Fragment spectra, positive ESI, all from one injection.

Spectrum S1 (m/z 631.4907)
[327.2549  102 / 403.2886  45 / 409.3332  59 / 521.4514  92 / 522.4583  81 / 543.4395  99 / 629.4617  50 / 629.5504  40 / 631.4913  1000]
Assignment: Ion formula C37H68NaO6+; adduct and structure open. A better scan would help confirm this. Retention time: 12.5 min.

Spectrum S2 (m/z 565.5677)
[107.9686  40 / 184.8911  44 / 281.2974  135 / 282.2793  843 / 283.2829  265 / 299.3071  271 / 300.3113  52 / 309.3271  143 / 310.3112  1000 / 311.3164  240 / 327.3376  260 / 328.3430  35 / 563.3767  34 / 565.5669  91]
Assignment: Likely N-[2-(hexadecanoylamino)ethyl]octadecanamide, CCCCCCCCCCCCCCCCCC(=O)NCCNC(=O)CCCCCCCCCCCCCCC or a close isomer (C36H72N2O2, [M+H]+). Likely class: Fatty Acyls. Estimated probability 0.73. Retention time: 13.1 min.
Structure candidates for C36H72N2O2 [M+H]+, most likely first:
N-[2-(hexadecanoylamino)ethyl]octadecanamide, CCCCCCCCCCCCCCCCCC(=O)NCCNC(=O)CCCCCCCCCCCCCCC 73%
not listed 27%
Peak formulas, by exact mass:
565.5669 C36H73N2O2+ precursor
327.3376 C20H43N2O+
310.3112 C20H40NO+
309.3271 C20H41N2+
299.3071 C18H39N2O+
282.2793 C18H36NO+
281.2974 C18H37N2+

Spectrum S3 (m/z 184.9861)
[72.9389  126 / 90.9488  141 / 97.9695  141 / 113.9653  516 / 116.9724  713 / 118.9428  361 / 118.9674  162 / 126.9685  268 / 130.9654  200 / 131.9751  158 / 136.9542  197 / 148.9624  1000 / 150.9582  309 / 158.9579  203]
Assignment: Reads as inorganic or metal-containing ion. Estimated probability 0.80. Retention time: 13.3 min.

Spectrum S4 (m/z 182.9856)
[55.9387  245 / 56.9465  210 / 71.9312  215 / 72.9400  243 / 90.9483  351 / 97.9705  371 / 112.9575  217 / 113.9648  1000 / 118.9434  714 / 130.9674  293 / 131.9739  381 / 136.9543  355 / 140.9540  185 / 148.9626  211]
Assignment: Reads as inorganic or metal-containing ion. Estimated probability 0.80. Retention time: 13.4 min.

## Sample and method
Source given for the study: food metagenome
MS platform: maXis
Material: food
Method: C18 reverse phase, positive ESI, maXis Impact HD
Extract: ethanol-water
Project: GFOP - Food - Plate1-26;28
